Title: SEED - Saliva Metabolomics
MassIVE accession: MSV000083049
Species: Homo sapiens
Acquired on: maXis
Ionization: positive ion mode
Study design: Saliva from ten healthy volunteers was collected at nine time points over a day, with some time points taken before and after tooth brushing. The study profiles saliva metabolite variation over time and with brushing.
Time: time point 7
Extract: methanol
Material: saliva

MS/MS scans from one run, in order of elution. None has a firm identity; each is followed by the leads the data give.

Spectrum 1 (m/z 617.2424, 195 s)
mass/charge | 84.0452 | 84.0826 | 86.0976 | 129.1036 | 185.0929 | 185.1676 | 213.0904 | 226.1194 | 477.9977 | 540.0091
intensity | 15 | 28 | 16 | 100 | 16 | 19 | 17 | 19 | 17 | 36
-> Low-mass fragments fit 129.1036 C6H13N2O+, 86.0976 C5H12N+, 84.0452 C4H6NO+.

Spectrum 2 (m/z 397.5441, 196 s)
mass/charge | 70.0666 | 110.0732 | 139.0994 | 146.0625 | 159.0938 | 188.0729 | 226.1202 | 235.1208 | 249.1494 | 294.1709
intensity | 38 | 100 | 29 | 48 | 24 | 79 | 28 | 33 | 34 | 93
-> Low-mass fragments fit 70.0666 C4H8N+.

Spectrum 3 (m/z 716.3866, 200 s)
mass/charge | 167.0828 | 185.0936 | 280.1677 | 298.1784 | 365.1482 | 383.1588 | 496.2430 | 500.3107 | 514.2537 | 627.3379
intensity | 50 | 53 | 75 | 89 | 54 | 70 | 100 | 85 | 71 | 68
ion | C8H11N2O2+ | C8H13N2O3+ | - | - | - | - | - | - | C22H36N5O9+ | C28H47N6O10+ loss of C3H7NO2
-> Likely formula C31H53N7O12 ([M+H]+, ion C31H54N7O12+). Estimated probability 0.82.

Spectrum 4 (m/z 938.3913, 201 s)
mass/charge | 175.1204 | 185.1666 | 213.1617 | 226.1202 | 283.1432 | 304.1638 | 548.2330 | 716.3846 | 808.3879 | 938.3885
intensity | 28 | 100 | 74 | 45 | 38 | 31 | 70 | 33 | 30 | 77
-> No annotation.

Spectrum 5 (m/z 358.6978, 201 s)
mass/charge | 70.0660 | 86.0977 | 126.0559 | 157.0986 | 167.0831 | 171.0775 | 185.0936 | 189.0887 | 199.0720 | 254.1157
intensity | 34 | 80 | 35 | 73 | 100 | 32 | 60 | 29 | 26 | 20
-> Low-mass fragments fit 86.0977 C5H12N+, 70.0660 C4H8N+.

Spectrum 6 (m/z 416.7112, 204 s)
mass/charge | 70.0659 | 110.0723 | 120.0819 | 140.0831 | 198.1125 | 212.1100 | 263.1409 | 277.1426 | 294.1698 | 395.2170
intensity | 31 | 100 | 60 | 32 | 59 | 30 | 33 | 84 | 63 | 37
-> Low-mass fragments fit 70.0659 C4H8N+.

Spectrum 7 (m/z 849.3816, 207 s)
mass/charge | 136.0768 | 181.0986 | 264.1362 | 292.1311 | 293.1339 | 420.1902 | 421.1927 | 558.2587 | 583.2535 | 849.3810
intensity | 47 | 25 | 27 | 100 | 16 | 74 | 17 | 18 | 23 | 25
ion | C8H10NO+ | C9H13N2O2+ | - | - | - | - | - | - | - | C41H53N8O12+ precursor
-> Likely formula C41H52N8O12 ([M+H]+, ion C41H53N8O12+). Likely class: Polypeptides. This scan alone may not settle the call. Estimated probability 0.86.
Ranked candidates for C41H52N8O12 [M+H]+: CC(O)C(NC(=O)C(Cc1ccc(O)cc1)NC(=O)C(CCC(N)=O)NC(=O)C(CCC(N)=O)NC(=O)C(N)Cc1ccc(O)cc1)C(=O)NC(Cc1ccccc1)C(=O)O (in silico) (15%); other (85%)

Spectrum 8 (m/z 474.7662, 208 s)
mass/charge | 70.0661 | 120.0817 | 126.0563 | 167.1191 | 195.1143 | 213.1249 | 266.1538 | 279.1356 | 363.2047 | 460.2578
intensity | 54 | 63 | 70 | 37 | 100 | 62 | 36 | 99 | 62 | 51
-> Low-mass fragments fit 126.0563 C6H8NO2+, 120.0817 C8H10N+, 70.0661 C4H8N+.

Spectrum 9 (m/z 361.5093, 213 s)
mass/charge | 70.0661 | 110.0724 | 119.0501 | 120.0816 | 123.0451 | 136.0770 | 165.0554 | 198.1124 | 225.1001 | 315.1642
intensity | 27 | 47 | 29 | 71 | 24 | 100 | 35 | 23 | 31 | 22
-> Low-mass fragments fit 120.0816 C8H10N+, 70.0661 C4H8N+.

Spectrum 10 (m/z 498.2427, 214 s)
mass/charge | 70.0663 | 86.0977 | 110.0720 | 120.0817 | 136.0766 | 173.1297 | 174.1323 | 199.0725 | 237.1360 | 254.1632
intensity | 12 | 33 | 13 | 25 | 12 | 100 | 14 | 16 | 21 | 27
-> Low-mass fragments fit 120.0817 C8H10N+, 86.0977 C5H12N+, 70.0663 C4H8N+.

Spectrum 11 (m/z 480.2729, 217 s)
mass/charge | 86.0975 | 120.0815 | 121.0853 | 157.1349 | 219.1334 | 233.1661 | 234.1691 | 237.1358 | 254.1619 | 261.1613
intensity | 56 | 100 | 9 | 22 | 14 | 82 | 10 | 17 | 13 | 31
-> Low-mass fragments fit 157.1349 C8H17N2O+, 120.0815 C8H10N+, 86.0975 C5H12N+.

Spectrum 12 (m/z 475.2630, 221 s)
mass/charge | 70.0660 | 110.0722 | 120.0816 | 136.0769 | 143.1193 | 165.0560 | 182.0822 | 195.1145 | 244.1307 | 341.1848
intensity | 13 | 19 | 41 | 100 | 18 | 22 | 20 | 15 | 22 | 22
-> Low-mass fragments fit 143.1193 C7H15N2O+, 120.0816 C8H10N+, 70.0660 C4H8N+. Ranked ion formulas (unconfirmed): C26H39N2O4S+ 0.11.

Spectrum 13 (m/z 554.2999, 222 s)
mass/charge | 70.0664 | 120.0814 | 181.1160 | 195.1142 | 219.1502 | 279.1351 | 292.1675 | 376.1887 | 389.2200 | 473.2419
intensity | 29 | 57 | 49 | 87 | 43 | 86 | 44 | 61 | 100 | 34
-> Low-mass fragments fit 120.0814 C8H10N+, 70.0664 C4H8N+.

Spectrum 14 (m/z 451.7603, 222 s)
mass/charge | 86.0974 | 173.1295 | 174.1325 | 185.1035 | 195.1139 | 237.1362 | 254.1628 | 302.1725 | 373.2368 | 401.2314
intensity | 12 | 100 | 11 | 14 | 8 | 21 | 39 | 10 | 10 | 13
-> Low-mass fragments fit 86.0974 C5H12N+.

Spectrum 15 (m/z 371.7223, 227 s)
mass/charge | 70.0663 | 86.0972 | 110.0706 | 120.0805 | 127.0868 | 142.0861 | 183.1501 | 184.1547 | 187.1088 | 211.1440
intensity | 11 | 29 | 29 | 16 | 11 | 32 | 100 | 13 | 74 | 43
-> Low-mass fragments fit 86.0972 C5H12N+, 70.0663 C4H8N+.

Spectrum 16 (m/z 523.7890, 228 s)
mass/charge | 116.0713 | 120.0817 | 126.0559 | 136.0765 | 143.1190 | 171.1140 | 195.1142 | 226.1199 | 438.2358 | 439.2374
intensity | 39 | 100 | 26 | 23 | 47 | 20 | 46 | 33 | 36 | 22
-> Low-mass fragments fit 120.0817 C8H10N+, 116.0713 C5H10NO2+.

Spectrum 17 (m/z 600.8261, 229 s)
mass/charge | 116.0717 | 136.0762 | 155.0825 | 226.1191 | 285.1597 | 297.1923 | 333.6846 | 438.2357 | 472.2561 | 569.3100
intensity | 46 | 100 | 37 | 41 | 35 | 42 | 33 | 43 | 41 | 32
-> Low-mass fragments fit 116.0717 C5H10NO2+.

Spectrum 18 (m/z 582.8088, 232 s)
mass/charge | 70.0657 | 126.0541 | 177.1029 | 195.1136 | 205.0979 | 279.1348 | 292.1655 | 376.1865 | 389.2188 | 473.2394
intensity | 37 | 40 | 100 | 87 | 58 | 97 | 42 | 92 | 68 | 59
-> Low-mass fragments fit 70.0657 C4H8N+.

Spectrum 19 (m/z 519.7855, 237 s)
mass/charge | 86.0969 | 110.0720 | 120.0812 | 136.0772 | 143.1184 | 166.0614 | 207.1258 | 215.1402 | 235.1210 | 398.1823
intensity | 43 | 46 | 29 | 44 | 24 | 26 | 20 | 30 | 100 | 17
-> Low-mass fragments fit 120.0812 C8H10N+, 86.0969 C5H12N+.

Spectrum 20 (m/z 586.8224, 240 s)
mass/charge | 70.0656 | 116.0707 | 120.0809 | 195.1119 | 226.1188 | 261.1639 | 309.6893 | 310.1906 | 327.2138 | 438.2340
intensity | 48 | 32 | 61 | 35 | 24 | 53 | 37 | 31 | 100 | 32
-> Low-mass fragments fit 116.0707 C5H10NO2+, 70.0656 C4H8N+.

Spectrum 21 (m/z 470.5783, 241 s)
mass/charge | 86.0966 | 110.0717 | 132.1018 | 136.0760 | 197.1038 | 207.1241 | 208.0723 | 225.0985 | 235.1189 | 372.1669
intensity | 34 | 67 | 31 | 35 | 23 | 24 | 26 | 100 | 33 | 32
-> Low-mass fragments fit 86.0966 C5H12N+.

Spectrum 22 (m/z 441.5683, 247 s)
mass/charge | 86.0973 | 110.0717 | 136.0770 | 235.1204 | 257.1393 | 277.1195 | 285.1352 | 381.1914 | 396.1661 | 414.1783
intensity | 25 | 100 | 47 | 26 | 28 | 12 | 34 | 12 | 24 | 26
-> Low-mass fragments fit 86.0973 C5H12N+.

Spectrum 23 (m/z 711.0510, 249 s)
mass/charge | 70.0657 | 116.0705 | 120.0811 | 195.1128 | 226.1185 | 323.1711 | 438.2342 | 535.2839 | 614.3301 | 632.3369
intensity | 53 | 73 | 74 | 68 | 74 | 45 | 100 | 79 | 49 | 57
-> Low-mass fragments fit 120.0811 C8H10N+, 116.0705 C5H10NO2+, 70.0657 C4H8N+.

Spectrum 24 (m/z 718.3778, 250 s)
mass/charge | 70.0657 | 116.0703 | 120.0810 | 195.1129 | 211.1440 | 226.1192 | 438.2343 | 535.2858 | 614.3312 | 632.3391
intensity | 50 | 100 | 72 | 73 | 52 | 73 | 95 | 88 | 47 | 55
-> Low-mass fragments fit 116.0703 C5H10NO2+, 70.0657 C4H8N+.

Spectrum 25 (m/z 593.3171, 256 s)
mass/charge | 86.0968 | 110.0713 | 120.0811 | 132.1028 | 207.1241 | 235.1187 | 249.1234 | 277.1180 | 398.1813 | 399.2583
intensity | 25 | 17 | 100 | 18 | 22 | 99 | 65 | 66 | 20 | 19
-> Low-mass fragments fit 120.0811 C8H10N+, 86.0968 C5H12N+.

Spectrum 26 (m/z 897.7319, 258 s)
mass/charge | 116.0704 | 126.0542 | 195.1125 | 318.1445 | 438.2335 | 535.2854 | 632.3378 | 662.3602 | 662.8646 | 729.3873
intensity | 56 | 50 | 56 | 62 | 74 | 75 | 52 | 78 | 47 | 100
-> Low-mass fragments fit 116.0704 C5H10NO2+.

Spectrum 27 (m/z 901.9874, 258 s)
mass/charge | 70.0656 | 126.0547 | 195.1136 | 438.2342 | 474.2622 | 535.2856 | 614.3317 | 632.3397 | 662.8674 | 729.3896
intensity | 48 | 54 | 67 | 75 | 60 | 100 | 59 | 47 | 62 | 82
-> Low-mass fragments fit 70.0656 C4H8N+.

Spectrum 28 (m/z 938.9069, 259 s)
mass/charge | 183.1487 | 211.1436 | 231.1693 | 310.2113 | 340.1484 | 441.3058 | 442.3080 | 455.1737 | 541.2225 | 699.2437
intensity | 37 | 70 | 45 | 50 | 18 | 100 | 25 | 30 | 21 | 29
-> Not annotated.

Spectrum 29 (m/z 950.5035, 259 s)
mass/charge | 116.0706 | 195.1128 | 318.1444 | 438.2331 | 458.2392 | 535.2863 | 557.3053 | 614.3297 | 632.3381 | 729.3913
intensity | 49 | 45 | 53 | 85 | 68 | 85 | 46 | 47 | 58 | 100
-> Low-mass fragments fit 116.0706 C5H10NO2+.

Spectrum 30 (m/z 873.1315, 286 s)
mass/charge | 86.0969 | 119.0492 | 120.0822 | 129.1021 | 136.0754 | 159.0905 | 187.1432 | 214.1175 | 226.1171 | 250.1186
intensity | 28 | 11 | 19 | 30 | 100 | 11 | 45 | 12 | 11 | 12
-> Low-mass fragments fit 86.0969 C5H12N+.

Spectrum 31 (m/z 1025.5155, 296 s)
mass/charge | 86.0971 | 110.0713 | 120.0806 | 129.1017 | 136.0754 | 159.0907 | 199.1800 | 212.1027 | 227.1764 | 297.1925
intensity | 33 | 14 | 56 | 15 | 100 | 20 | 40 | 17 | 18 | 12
ion | C5H12N+ | C5H8N3+ | C8H10N+ | C6H13N2O+ | C8H10NO+ | C10H11N2+ | C11H23N2O+ | - | C12H23N2O2+ | -
-> Tentative composition C52H69N10O12+. Estimated probability 0.69.

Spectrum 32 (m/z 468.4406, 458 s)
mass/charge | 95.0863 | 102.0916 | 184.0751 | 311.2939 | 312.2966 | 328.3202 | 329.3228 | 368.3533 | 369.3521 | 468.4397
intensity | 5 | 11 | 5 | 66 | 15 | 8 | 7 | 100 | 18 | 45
ion | C7H11+ | C5H12NO+ | - | C20H39O2+ loss of C9H19NO | - | C20H42NO2+ loss of C9H16O | - | C23H46NO2+ loss of C6H12O | C27H45+ loss of C2H13NO3 | C29H58NO3+ precursor
-> Tentatively CCCCCCCCCCCCCCCCCC(=O)OCCN1C(C)(C)CC(O)CC1(C)C or a related isomer (C29H57NO3, [M+H]+). Estimated probability 0.63.
Ranked candidates for C29H57NO3 [M+H]+: CCCCCCCCCCCCCCCCCC(=O)OCCN1C(C)(C)CC(O)CC1(C)C (63%); other (37%)

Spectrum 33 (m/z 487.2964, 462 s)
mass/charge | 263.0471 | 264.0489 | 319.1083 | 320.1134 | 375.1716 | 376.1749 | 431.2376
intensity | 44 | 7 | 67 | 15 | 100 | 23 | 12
ion | - | - | C17H20O4P+ loss of C12H24 | - | C21H28O4P+ loss of C8H16 | - | C25H36O4P+ loss of C4H8
-> Tentatively CC(C)(C)c1cc2c(c(C(C)(C)C)c1)OP(=O)(O)Oc1c(cc(C(C)(C)C)cc1C(C)(C)C)C2 (C29H43O4P, [M+H]+). Likely class: Organic phosphoric acids and derivatives. Estimated probability 0.53.
Ranked candidates for C29H43O4P [M+H]+: CC(C)(C)c1cc2c(c(C(C)(C)C)c1)OP(=O)(O)Oc1c(cc(C(C)(C)C)cc1C(C)(C)C)C2 (53%); CC(C)(C)c1ccc2c(C(C)(C)C)c1Cc1c(C(C)(C)C)ccc(c1C(C)(C)C)OP(=O)(O)O2 (4%); COP1(=O)Oc2c(cc(C(C)(C)C)cc2C(C)(C)C)-c2cc(C(C)(C)C)cc(C(C)(C)C)c2O1 (4%); CC(C)(C)c1cc2c(c(C(C)(C)C)c1)Cc1c(cc(C(C)(C)C)cc1C(C)(C)C)OP(=O)(O)O2 (4%); other (35%)

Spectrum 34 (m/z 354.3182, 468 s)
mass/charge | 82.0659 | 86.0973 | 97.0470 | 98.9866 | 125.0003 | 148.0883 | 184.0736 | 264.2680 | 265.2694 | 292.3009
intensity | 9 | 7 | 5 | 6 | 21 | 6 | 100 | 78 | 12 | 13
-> Low-mass fragments fit 86.0973 C5H12N+, 82.0659 C5H8N+.
